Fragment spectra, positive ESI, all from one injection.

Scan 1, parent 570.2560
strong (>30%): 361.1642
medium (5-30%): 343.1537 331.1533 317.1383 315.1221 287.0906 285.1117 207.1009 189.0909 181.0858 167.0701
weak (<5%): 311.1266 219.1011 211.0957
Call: Tentatively COc1cc(C2Oc3c(OC)cc(CCCO)cc3C2COC2OC(CO)C(O)C(O)C2O)cc(OC)c1O or a related isomer (C27H36O12, [M+NH4]+). Class: 2-arylbenzofuran flavonoids. RT 265 s.
Peaks: 361.1642 C20H25O6+; 343.1537 C20H23O5+; 331.1533 C19H23O5+; 317.1383 C18H21O5+; 315.1221 C18H19O5+; 287.0906 C16H15O5+; 285.1117 C17H17O4+; 207.1009 C12H15O3+; 189.0909 C12H13O2+; 181.0858 C10H13O3+; 167.0701 C9H11O3+

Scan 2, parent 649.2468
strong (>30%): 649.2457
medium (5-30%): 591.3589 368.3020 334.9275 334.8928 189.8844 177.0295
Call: Ion formula C32H41O14+; adduct and structure open. This scan alone may not settle the call. RT 272 s.

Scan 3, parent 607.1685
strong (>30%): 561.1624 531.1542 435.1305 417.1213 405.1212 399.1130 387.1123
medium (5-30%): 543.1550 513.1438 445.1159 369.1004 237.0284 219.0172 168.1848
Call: Best ion formula, uncertain: C28H31O15+. This scan alone may not settle the call. RT 264 s.

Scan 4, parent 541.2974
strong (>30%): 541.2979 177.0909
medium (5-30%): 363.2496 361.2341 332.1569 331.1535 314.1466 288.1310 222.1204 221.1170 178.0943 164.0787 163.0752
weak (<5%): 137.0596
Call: Best ion formula, uncertain: C26H46NaO10+. This scan alone may not settle the call. RT 283 s.

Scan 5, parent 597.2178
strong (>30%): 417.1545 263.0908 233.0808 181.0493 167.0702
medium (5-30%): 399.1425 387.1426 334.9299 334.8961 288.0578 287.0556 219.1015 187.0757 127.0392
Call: Tentatively COc1cc(C(=O)C2COC(c3cc(OC)c(OC4OC(CO)C(O)C(O)C4O)c(OC)c3)C2CO)cc(OC)c1O or a related isomer (C28H36O14, [M+H]+). Class: Lignan glycosides. RT 264 s.
Peaks: 417.1545 C22H25O8+; 399.1425 C22H23O7+; 387.1426 C21H23O7+; 287.0556 C15H11O6+; 263.0908 C14H15O5+; 233.0808 C13H13O4+; 219.1015 C13H15O3+; 187.0757 C12H11O2+; 181.0493 C9H9O4+; 167.0702 C9H11O3+; 127.0392 C6H7O3+

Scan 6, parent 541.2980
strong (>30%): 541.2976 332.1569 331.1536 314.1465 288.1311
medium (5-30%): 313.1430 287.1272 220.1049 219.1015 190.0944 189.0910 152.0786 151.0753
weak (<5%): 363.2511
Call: Best ion formula, uncertain: C26H46NaO10+. This scan alone may not settle the call. RT 263 s.

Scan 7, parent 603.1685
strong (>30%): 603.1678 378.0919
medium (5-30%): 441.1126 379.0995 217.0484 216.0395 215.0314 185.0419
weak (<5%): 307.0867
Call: Best ion formula, uncertain: C27H32NaO14+. RT 274 s.
Peaks: 603.1678 C27H32NaO14+ (precursor); 379.0995 C16H20NaO9+; 378.0919 C16H19NaO9+•; 307.0867 C8H19O12+; 217.0484 C10H10NaO4+; 216.0395 C10H9NaO4+•; 215.0314 C10H8NaO4+; 185.0419 C6H10NaO5+

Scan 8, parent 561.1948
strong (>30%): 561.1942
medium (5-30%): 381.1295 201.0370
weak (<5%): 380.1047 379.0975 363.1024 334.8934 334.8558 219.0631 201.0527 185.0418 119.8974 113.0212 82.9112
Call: C26H34NaO12+; most likely C26H34O12 as [M+Na]+. No structure assigned. Class: Lignan glycosides. This scan alone may not settle the call. RT 273 s.
Peaks: 561.1942 C26H34NaO12+ (precursor); 381.1295 C20H22NaO6+; 219.0631 C10H12NaO4+; 201.0527 C10H10NaO3+; 201.0370 C6H10NaO6+; 185.0418 C6H10NaO5+; 113.0212 C3H6NaO3+

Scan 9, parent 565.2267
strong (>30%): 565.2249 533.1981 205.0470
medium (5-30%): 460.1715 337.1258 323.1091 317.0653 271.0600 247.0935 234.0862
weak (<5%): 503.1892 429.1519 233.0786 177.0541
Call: Best ion formula, uncertain: C26H38NaO12+. This scan alone may not settle the call. RT 291 s.
Peaks: 565.2249 C26H38NaO12+ (precursor); 533.1981 C25H34NaO11+; 429.1519 C21H26NaO8+; 337.1258 C15H22NaO7+; 323.1091 C14H20NaO7+; 271.0600 C15H11O5+; 247.0935 C12H16NaO4+; 233.0786 C11H14NaO4+; 205.0470 C9H10NaO4+; 177.0541 C10H9O3+

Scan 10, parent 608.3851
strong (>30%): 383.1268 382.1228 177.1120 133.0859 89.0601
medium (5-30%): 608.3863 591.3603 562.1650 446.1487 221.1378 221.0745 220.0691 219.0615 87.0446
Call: Likely HO-PEG13-OH, OCCOCCOCCOCCOCCOCCOCCOCCOCCOCCOCCOCCOCCO (C26H54O14, [M+NH4]+). Class: Organooxygen compounds. RT 257 s.
Candidates for C26H54O14 [M+NH4]+, with the chance of each: HO-PEG13-OH, OCCOCCOCCOCCOCCOCCOCCOCCOCCOCCOCCOCCOCCO, p=71%; not listed, p=29%
Peaks: 608.3863 C26H58NO14+ (precursor); 591.3603 C26H55O14+; 221.1378 C10H21O5+ from *CCOCCOCCOCCOCCO; 177.1120 C8H17O4+ from *CCOCCOCCOCCO; 133.0859 C6H13O3+ from *CCOCCOCCO; 89.0601 C4H9O2+ from *CCOCCO; 87.0446 C4H7O2+

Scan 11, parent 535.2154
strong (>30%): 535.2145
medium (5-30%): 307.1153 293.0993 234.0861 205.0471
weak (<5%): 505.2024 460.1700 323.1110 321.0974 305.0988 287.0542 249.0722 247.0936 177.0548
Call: Likely COc1cc(C(O)C(CO)Oc2c(OC)cc(CCCO)cc2OC)cc(OC)c1OC(CO)CO (C25H36O11, [M+Na]+). RT 280 s.
Candidates for C25H36O11 [M+Na]+, with the chance of each: COc1cc(C(O)C(CO)Oc2c(OC)cc(CCCO)cc2OC)cc(OC)c1OC(CO)CO, p=71%; not listed, p=29%
Peaks: 535.2145 C25H36NaO11+ (precursor); 505.2024 C24H34NaO10+; 460.1700 C22H29NaO9+•; 323.1110 C14H20NaO7+; 321.0974 C16H17O7+; 307.1153 C14H20NaO6+; 305.0988 C14H18NaO6+; 293.0993 C13H18NaO6+; 247.0936 C12H16NaO4+; 234.0861 C11H15NaO4+•; 205.0471 C9H10NaO4+; 177.0548 C10H9O3+

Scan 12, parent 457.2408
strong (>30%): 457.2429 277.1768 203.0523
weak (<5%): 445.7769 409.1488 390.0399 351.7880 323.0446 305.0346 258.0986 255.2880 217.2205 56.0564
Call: Best ion formula, uncertain: C21H38NaO9+. RT 255 s.
Peaks: 457.2429 C21H38NaO9+ (precursor); 277.1768 C15H26NaO3+; 203.0523 C6H12NaO6+

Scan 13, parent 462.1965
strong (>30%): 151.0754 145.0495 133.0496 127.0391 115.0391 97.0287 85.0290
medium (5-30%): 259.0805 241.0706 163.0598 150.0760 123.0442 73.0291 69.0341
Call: Tentatively C=CCc1ccc(O)c(OC2OC(COC3OCC(O)C(O)C3O)C(O)C(O)C2O)c1 or a related isomer (C20H28O11, [M+NH4]+). Class: Organooxygen compounds. RT 277 s.
Candidates for C20H28O11 [M+NH4]+, with the chance of each: Forsythenside L, C=CCc1ccc(OC2OC(COC3OCC(O)C(O)C3O)C(O)C(O)C2O)c(O)c1, p=11%; C=CCc1ccc(O)c(OC2OC(COC3OCC(O)C(O)C3O)C(O)C(O)C2O)c1, p=11%; not listed, p=78%
Peaks: 259.0805 C11H15O7+; 241.0706 C11H13O6+; 163.0598 C6H11O5+; 151.0754 C9H11O2+; 150.0760 C5H12NO4+; 145.0495 C6H9O4+; 133.0496 C5H9O4+; 127.0391 C6H7O3+; 123.0442 C7H7O2+; 115.0391 C5H7O3+; 97.0287 C5H5O2+; 85.0290 C4H5O2+; 73.0291 C3H5O2+; 69.0341 C4H5O+

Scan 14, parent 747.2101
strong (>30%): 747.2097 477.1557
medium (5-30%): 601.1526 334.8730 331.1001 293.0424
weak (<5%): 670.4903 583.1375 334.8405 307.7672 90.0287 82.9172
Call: Tentatively Ligustroflavone, CC1OC(OCC2OC(Oc3cc(O)c4c(=O)cc(-c5ccc(O)cc5)oc4c3)C(OC3OC(C)C(O)C(O)C3O)C(O)C2O)C(O)C(O)C1O or a related isomer (C33H40O18, [M+Na]+). Class: Flavonoids. RT 265 s.
Candidates for C33H40O18 [M+Na]+, with the chance of each: Ligustroflavone, CC1OC(OCC2OC(Oc3cc(O)c4c(=O)cc(-c5ccc(O)cc5)oc4c3)C(OC3OC(C)C(O)C(O)C3O)C(O)C2O)C(O)C(O)C1O, p=49%; CC1OC(OC2C(O)C(C)OC(OCC3OC(Oc4ccc(-c5cc(=O)c6c(O)cc(O)cc6o5)cc4)C(O)C(O)C3O)C2O)C(O)C(O)C1O, p=3%; not listed, p=48%
Peaks: 747.2097 C33H40NaO18+ (precursor); 601.1526 C27H30NaO14+; 477.1557 C27H25O8+; 331.1001 C12H20NaO9+; 293.0424 C15H10NaO5+

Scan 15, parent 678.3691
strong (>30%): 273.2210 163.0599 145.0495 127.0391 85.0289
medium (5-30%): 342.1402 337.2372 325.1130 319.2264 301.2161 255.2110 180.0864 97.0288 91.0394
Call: Tentatively CC1(C(=O)OC2OC(CO)C(O)C(O)C2O)CCCC2(C)C3CCC4CC3(CCC12)CC4(CO)OC1OC(CO)C(O)C(O)C1O or a related isomer (C32H52O14, [M+NH4]+). Class: Prenol lipids. RT 283 s.
Candidates for C32H52O14 [M+NH4]+, with the chance of each: CC1(C(=O)OC2OC(COC3OC(CO)C(O)C(O)C3O)C(O)C(O)C2O)CCCC2(C)C3CCC4CC3(CCC12)CC4(O)CO, p=23%; CC1(C(=O)OC2OC(CO)C(O)C(O)C2OC2OC(CO)C(O)C(O)C2O)CCCC2(C)C3CCC4CC3(CCC12)CC4(O)CO (in silico), p=7%; CC1(C(=O)OC2OC(CO)C(O)C(O)C2O)CCCC2(C)C3CCC4CC3(CCC12)CC4(CO)OC1OC(CO)C(O)C(O)C1O, p=4%; not listed, p=66%
Peaks: 342.1402 C12H24NO10+; 337.2372 C20H33O4+; 325.1130 C12H21O10+; 319.2264 C20H31O3+; 301.2161 C20H29O2+; 273.2210 C19H29O+; 255.2110 C19H27+; 180.0864 C6H14NO5+; 163.0599 C6H11O5+; 145.0495 C6H9O4+; 127.0391 C6H7O3+; 97.0288 C5H5O2+; 91.0394 C3H7O3+; 85.0289 C4H5O2+

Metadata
Organism or sample type: Pycnanthemum tenuifolium
MS platform: Orbitrap Fusion
Sample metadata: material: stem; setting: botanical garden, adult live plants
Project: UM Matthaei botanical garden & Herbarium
Tags: Plant peptides
Accession: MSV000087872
